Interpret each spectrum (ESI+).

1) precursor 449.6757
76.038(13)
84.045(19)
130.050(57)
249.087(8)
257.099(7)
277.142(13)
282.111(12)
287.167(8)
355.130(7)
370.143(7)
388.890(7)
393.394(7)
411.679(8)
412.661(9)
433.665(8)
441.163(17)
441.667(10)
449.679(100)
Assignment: By mass alone: 130.050 C5H8NO3+, 84.045 C4H6NO+. Often a marker: 84.045 (glutamate or glutamine fragment); isomers are possible. It comes off at 6.9 min.

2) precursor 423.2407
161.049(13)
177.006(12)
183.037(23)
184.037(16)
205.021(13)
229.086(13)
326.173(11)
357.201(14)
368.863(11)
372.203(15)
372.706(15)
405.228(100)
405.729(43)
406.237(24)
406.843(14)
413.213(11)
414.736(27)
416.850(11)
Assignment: Neutral losses: H2O to 405.228. It comes off at 8.8 min.

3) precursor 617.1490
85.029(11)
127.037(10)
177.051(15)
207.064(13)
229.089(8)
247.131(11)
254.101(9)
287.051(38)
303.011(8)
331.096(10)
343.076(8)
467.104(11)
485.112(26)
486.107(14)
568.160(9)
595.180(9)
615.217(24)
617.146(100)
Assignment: [M+Na]+ of C27H30O15; a weak lead is Veronicastroside, CC1OC(OC2C(Oc3cc(O)c4c(=O)cc(-c5ccc(O)c(O)c5)oc4c3)OC(CO)C(O)C2O)C(O)C(O)C1O or something close to it. (p = 0.55). It comes off at 2.4 min.
Ranked candidates for C27H30O15 [M+Na]+: 0.13 Veronicastroside, CC1OC(OC2C(Oc3cc(O)c4c(=O)cc(-c5ccc(O)c(O)c5)oc4c3)OC(CO)C(O)C2O)C(O)C(O)C1O | 0.03 CC1OC(Oc2cc(O)c3c(=O)c(O)c(-c4ccc(O)cc4)oc3c2)C(O)C(OC2OC(CO)C(O)C(O)C2O)C1O | 0.84 other
Peak formulas, by exact mass: 85.029 C4H5O2+ | 127.037 C4H8NaO3+ | 177.051 C8H10NaO3+ | 343.076 C16H16NaO7+ | 617.146 precursor

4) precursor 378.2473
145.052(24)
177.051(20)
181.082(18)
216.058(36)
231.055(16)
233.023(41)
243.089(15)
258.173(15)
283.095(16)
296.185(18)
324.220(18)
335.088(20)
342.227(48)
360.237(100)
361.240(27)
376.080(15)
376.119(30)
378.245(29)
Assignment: Neutral losses: H2O to 360.237, 2 H2O to 342.227. It comes off at 1.5 min.

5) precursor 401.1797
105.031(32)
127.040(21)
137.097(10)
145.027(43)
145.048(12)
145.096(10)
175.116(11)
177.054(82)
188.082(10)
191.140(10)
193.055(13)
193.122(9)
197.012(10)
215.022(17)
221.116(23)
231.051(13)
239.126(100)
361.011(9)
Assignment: C19H29O9+; most likely C19H28O9 as [M+H]+. No structure assigned. A better scan would help confirm this. (p = 0.76). It comes off at 1.6 min.
Peak formulas, by exact mass: 127.040 C6H7O3+ | 137.097 C9H13O+ | 145.027 C9H5O2+ | 145.048 C6H9O4+ | 177.054 C10H9O3+ | 193.122 C12H17O2+ | 221.116 C13H17O3+ | 231.051 C9H11O7+ | 239.126 C13H19O4+

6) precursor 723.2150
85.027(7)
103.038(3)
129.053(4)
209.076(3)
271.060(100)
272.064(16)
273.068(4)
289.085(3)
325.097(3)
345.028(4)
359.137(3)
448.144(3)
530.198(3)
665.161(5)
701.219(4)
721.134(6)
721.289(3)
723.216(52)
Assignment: C33H39O18+; most likely C33H38O18 as [M+H]+. No structure assigned. A better scan would help confirm this. (p = 0.74). It comes off at 3.2 min.
Ranked candidates for C33H38O18 [M+H]+: 0.30 CC1OC(OC2C(Oc3cc(O)c4c(=O)cc(-c5ccc(O)cc5)oc4c3)OC(COC(=O)CC(C)(O)CC(=O)O)C(O)C2O)C(O)C(O)C1O | 0.70 other
Peak formulas, by exact mass: 85.027 C4H5O2+ | 271.060 C15H11O5+ | 723.216 precursor

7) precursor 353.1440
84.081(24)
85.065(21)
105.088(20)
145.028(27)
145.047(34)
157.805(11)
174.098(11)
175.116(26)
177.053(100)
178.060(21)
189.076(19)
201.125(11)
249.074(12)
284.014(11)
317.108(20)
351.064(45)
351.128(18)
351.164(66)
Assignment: By mass alone: 84.081 C5H10N+. Often a marker: 84.081 (lysine or pipecolate immonium); isomers are possible. It comes off at 1.4 min.

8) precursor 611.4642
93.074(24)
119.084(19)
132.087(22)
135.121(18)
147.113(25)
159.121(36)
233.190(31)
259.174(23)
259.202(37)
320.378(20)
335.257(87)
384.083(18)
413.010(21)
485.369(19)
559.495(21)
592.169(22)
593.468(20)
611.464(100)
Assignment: Ion formula probably C39H63O5+. It comes off at 10.5 min.

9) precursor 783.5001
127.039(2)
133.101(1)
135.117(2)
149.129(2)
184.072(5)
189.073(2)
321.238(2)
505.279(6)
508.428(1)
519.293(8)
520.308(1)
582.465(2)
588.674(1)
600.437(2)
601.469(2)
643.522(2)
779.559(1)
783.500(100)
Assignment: By mass alone: 135.117 C10H15+, 133.101 C10H13+. It comes off at 11.8 min.

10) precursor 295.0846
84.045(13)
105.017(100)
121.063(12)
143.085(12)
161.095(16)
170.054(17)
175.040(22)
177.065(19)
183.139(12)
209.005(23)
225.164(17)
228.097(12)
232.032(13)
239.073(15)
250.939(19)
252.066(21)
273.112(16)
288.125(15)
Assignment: By mass alone: 105.017 C3H5O4+, 84.045 C4H6NO+. It comes off at 1.8 min.

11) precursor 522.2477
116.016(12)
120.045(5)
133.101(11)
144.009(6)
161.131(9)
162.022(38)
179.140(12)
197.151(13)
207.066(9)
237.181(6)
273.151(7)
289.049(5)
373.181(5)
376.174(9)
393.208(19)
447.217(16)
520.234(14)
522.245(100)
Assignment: Neutral losses: C2H5NO2 to 447.217, C5H7NO3 to 393.208. Tentative formulas, best first: C25H41NNaO7S+ (score 0.10, explains 100%). It comes off at 2.8 min.

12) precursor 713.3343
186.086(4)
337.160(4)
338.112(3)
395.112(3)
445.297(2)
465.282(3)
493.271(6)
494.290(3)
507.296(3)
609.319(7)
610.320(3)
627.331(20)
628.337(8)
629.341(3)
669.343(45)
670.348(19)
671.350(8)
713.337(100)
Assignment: Neutral losses: CO2 to 669.343, C3H2O3 to 627.331. It comes off at 4.5 min.

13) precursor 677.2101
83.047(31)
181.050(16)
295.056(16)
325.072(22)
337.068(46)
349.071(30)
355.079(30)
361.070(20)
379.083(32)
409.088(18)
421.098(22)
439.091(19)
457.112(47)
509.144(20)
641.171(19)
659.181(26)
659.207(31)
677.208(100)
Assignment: Ion formula probably C32H37O16+. (p = 0.60). It comes off at 3.4 min.
Peak formulas, by exact mass: 181.050 C9H9O4+ | 325.072 C18H13O6+ | 337.068 C19H13O6+ | 349.071 C20H13O6+ | 355.079 C19H15O7+ | 361.070 C21H13O6+ | 409.088 C22H17O8+ | 421.098 C16H21O13+ | 457.112 C23H21O10+ | 509.144 C27H25O10+ | 677.208 precursor

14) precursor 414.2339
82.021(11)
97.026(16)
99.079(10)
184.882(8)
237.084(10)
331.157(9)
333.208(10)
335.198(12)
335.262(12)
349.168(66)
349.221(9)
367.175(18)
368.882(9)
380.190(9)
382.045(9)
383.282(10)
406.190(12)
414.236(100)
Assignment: No confident match or formula. It comes off at 10.6 min.

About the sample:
Organism or sample type: Citrus sinensis
Mass spectrometer: maXis 4G
Preparation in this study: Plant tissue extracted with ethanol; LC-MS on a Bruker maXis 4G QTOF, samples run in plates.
Sample metadata: genotype: rootstock: 897 (Cleo x Flying Dragon Trifoliate); hlb disease rating: 3; strain: Ruby Red; material: Leaf; health: Non-Survivor
Title: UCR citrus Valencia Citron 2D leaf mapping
